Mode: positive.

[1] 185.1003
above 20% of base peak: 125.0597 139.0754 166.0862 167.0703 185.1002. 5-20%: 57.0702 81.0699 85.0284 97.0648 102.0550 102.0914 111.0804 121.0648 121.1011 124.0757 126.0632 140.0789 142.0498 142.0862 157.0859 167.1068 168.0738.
C9H14NO3+; most likely C9H13NO3 as [M+H]+. No structure assigned. The selected precursor is its M+1 isotope peak. Estimated probability 0.86. RT = 384 s

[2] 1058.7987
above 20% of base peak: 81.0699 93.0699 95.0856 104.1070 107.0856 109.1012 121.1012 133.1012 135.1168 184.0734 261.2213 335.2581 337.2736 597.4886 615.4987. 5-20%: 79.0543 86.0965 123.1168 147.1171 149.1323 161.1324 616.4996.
Small ions: 161.1324 C12H17+, 149.1323 C11H17+, 147.1171 C11H15+, 135.1168 C10H15+, 133.1012 C10H13+, 123.1168 C9H15+, 121.1012 C9H13+, 109.1012 C8H13+, 107.0856 C8H11+, 104.1070 C5H14NO+, 95.0856 C7H11+, 93.0699 C7H9+, 86.0965 C5H12N+, 81.0699 C6H9+, 79.0543 C6H7+. Commonly read as 104.1070 (choline), though other structures fit. Formula: undetermined. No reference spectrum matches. RT = 530 s

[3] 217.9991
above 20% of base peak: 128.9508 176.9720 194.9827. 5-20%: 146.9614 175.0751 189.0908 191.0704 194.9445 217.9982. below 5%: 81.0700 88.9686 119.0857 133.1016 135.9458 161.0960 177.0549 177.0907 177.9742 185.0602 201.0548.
Likely inorganic or metal-containing ion. Estimated probability 0.80. RT = 189 s

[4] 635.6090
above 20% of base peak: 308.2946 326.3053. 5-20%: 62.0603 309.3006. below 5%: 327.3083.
Candidate ion formulas, none certain: C40H79N2O3+ (score 0.80, explains 73%). If right, neutral C40H78N2O3, [M+H]+. If C40H79N2O3+: assigned ions: 326.3053 C20H40NO2+, 308.2946 C20H38NO+, 62.0603 C2H8NO+. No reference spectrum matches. RT = 529 s

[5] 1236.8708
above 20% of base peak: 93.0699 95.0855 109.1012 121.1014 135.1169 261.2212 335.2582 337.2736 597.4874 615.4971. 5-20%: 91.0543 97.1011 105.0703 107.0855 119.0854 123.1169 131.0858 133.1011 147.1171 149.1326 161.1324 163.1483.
Small ions: 163.1483 C12H19+, 161.1324 C12H17+, 149.1326 C11H17+, 147.1171 C11H15+, 135.1169 C10H15+, 133.1011 C10H13+, 131.0858 C10H11+, 123.1169 C9H15+, 121.1014 C9H13+, 119.0854 C9H11+, 109.1012 C8H13+, 107.0855 C8H11+, 105.0703 C8H9+, 97.1011 C7H13+, 95.0855 C7H11+, 93.0699 C7H9+, 91.0543 C7H7+. Commonly read as 91.0543 (benzyl or tropylium), though other structures fit. Formula: undetermined. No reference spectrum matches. RT = 441 s

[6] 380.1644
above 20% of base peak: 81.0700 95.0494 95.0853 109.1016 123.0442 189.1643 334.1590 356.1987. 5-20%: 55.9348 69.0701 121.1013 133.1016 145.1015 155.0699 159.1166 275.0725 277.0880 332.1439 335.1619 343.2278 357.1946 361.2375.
Mass differences fit CH2O2 to 334.1590. Candidate ion formulas, none certain: C26H22NO2+ (score 0.80, explains 73%). If right, neutral C26H21NO2, [M+H]+. If C26H22NO2+: fragments: 334.1590 C25H20N+, 332.1439 C25H18N+, 159.1166 C12H15+, 145.1015 C11H13+, 133.1016 C10H13+, 123.0442 C7H7O2+, 121.1013 C9H13+, 109.1016 C8H13+, 95.0853 C7H11+, 95.0494 C6H7O+, 81.0700 C6H9+, 69.0701 C5H9+. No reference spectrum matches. RT = 22 s

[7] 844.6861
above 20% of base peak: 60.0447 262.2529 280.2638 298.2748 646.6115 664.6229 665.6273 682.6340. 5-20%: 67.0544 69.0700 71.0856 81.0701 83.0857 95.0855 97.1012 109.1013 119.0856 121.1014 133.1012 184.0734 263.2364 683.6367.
Tentatively the lipid HexCer 42:1;O4 (C48H93NO10, [M+H]+). Estimated probability 0.63. RT = 484 s.
Fragment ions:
  60.0447 = C2H6NO+
  67.0544 = C5H7+
  69.0700 = C5H9+
  71.0856 = C5H11+
  81.0701 = C6H9+
  83.0857 = C6H11+
  95.0855 = C7H11+
  97.1012 = C7H13+
  109.1013 = C8H13+
  119.0856 = C9H11+
  121.1014 = C9H13+
  133.1012 = C10H13+
  184.0734 = C9H12O4+•
  262.2529 = C18H32N+
  263.2364 = C18H31O+
  280.2638 = C18H34NO+
  298.2748 = C18H36NO2+
  646.6115 = C42H80NO3+ (C6H14O7 lost)
  664.6229 = C42H82NO4+ (C6H12O6 lost)
  682.6340 = C42H84NO5+ (C6H10O5 lost)

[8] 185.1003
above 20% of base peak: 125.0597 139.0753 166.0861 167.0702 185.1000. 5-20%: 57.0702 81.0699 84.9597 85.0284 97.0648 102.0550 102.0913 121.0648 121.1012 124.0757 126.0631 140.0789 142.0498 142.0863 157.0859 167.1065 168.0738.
C9H14NO3+; most likely C9H13NO3 as [M+H]+. No structure assigned. The selected precursor is its M+1 isotope peak. Estimated probability 0.86. RT = 305 s

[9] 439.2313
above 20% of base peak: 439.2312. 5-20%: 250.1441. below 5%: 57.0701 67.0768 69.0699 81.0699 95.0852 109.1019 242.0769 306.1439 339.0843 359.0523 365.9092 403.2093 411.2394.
Best ion formula, uncertain: C22H32N4NaO4+. This ion alone may not settle the call. Estimated probability 0.67. RT = 411 s.
Fragment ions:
  57.0701 = C4H9+
  69.0699 = C5H9+
  81.0699 = C6H9+
  95.0852 = C7H11+
  109.1019 = C8H13+
  242.0769 = C10H11N4NaO2+•
  250.1441 = C14H20NO3+ (C8H12N3NaO lost)
  306.1439 = C15H20N3O4+ (C7H12NNa lost)
  439.2312 = precursor

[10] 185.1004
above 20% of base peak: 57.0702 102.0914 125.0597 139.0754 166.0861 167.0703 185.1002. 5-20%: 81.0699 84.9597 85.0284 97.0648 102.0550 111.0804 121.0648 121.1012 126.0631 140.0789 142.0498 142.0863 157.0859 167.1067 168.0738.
C9H14NO3+; most likely C9H13NO3 as [M+H]+. No structure assigned. The selected precursor is its M+1 isotope peak. Estimated probability 0.82. RT = 228 s

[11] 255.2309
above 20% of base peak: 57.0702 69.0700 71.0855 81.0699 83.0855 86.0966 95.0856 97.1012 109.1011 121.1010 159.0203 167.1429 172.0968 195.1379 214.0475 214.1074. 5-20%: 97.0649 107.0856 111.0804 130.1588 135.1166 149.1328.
Small ions: 167.1429 C11H19O+, 111.0804 C7H11O+, 109.1011 C8H13+, 97.1012 C7H13+, 97.0649 C6H9O+, 95.0856 C7H11+, 83.0855 C6H11+, 81.0699 C6H9+, 71.0855 C5H11+, 69.0700 C5H9+, 57.0702 C4H9+. Formula: undetermined. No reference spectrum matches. RT = 315 s

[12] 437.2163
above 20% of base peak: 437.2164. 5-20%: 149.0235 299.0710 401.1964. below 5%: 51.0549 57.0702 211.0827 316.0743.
Mass differences fit 2 H2O to 401.1964. Small ions: 57.0702 C4H9+. Formula: undetermined. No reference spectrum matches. RT = 331 s

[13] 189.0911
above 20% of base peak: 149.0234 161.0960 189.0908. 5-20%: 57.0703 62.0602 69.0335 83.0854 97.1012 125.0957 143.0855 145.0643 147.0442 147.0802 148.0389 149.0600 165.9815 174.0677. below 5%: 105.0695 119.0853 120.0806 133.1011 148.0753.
Ion formula C12H13O2+; adduct and structure open. RT = 382 s

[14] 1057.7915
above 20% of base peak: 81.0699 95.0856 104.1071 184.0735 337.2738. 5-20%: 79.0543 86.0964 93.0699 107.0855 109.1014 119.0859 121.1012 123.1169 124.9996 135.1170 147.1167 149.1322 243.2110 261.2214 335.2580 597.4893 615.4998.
Small ions: 149.1322 C11H17+, 147.1167 C11H15+, 135.1170 C10H15+, 123.1169 C9H15+, 121.1012 C9H13+, 119.0859 C9H11+, 109.1014 C8H13+, 107.0855 C8H11+, 104.1071 C5H14NO+, 95.0856 C7H11+, 93.0699 C7H9+, 86.0964 C5H12N+, 81.0699 C6H9+, 79.0543 C6H7+. Commonly read as 104.1071 (choline), though other structures fit. Formula: undetermined. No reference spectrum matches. RT = 543 s

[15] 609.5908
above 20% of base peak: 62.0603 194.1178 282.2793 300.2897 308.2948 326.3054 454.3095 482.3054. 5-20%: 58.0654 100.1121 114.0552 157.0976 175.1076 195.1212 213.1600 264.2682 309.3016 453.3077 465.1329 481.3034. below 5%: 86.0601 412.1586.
Small ions: 157.0976 C7H13N2O2+, 114.0552 C5H8NO2+, 100.1121 C6H14N+, 62.0603 C2H8NO+, 58.0654 C3H8N+. Candidate ion formulas, none certain: C38H77N2O3+ (score 0.13, explains 74%). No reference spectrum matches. RT = 505 s

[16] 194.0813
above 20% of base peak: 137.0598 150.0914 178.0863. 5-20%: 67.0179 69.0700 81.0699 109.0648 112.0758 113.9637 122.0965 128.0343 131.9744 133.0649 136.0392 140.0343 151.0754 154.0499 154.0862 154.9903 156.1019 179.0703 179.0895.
Ion formula C10H12NO3+; adduct and structure open. Estimated probability 0.96. RT = 417 s.
Fragment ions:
  67.0179 = C4H3O+ (C6H9NO2 lost)
  69.0700 = C5H9+ (C5H3NO3 lost)
  81.0699 = C6H9+ (C4H3NO3 lost)
  109.0648 = C7H9O+ (C3H3NO2 lost)
  112.0758 = C6H10NO+ (C4H2O2 lost)
  122.0965 = C8H12N+ (C2O3 lost)
  128.0343 = C5H6NO3+ (C5H6 lost)
  133.0649 = C9H9O+ (CH3NO2 lost)
  136.0392 = C7H6NO2+ (C3H6O lost)
  137.0598 = C8H9O2+ (C2H3NO lost)
  140.0343 = C6H6NO3+ (C4H6 lost)
  150.0914 = C9H12NO+ (CO2 lost)
  151.0754 = C9H11O2+ (HNCO lost)
  154.0499 = C7H8NO3+ (C3H4 lost)

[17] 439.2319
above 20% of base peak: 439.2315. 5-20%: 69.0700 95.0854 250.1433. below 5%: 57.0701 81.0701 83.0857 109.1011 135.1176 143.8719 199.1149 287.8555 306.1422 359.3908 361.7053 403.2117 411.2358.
Mass differences fit 2 H2O to 403.2117. Small ions: 109.1011 C8H13+, 95.0854 C7H11+, 83.0857 C6H11+, 81.0701 C6H9+, 69.0700 C5H9+, 57.0701 C4H9+. Formula: undetermined. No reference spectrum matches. RT = 476 s

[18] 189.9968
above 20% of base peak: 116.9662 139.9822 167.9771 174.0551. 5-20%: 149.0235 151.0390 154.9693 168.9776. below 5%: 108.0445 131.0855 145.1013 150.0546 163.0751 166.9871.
Likely inorganic or metal-containing ion. Estimated probability 0.80. RT = 99 s

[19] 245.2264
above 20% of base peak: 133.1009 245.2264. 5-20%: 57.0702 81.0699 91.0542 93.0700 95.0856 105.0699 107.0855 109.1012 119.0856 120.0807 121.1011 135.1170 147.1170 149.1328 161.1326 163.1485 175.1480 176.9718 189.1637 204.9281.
Mass differences fit C4H8 to 189.1637. Small ions: 163.1485 C12H19+, 161.1326 C12H17+, 149.1328 C11H17+, 147.1170 C11H15+, 135.1170 C10H15+, 133.1009 C10H13+, 121.1011 C9H13+, 119.0856 C9H11+, 109.1012 C8H13+, 107.0855 C8H11+, 105.0699 C8H9+, 95.0856 C7H11+, 93.0700 C7H9+, 91.0542 C7H7+, 81.0699 C6H9+, 57.0702 C4H9+. Commonly read as 91.0542 (benzyl or tropylium), though other structures fit. Formula: undetermined. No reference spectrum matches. RT = 141 s

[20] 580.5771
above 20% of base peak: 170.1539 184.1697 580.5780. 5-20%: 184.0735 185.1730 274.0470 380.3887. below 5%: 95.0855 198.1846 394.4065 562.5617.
C36H74N3O2+; most likely C36H73N3O2 as [M+H]+. No structure assigned. Likely class: Fatty Acyls. Estimated probability 0.82. RT = 404 s.
Fragment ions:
  95.0855 = C7H11+
  170.1539 = C10H20NO+
  184.1697 = C11H22NO+
  380.3887 = C25H50NO+
  580.5780 = precursor

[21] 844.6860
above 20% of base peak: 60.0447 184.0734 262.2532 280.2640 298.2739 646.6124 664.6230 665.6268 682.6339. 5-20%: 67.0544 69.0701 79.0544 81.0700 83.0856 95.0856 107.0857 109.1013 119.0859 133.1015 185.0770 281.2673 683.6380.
Mass differences fit C6H10O5 to 682.6339, C6H12O6 to 664.6230. Small ions: 133.1015 C10H13+, 119.0859 C9H11+, 109.1013 C8H13+, 107.0857 C8H11+, 95.0856 C7H11+, 83.0856 C6H11+, 81.0700 C6H9+, 79.0544 C6H7+, 69.0701 C5H9+, 67.0544 C5H7+, 60.0447 C2H6NO+. Formula: undetermined. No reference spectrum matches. RT = 508 s

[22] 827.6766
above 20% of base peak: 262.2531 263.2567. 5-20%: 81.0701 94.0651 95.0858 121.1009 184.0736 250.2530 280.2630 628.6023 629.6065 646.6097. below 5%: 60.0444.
Small ions: 121.1009 C9H13+, 95.0858 C7H11+, 94.0651 C6H8N+, 81.0701 C6H9+. Formula: undetermined. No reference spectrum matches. RT = 447 s

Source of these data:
Organism: Alternaria
Instrument: Q Exactive
This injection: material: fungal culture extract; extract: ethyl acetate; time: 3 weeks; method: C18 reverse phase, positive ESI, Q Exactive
Study: Chemical and Genetic Fungal Diversity
Tags: LCMS, ALTERNARIA
